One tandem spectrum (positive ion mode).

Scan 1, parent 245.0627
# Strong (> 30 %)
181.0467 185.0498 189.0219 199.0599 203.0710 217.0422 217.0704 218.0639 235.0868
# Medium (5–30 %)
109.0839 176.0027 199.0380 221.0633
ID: Neutral losses: CO to 217.0704, CH2O2 to 199.0599, CH2O2 + H2O to 181.0467. Formula: undetermined. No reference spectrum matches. Eluted at 81 s.

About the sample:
Organism or sample type: Homo sapiens
MS platform: maXis
Clinical group: deceased
Treatment: decomposition of donor body outdoors
Extract: 80% methanol
Material: skin swab
Method: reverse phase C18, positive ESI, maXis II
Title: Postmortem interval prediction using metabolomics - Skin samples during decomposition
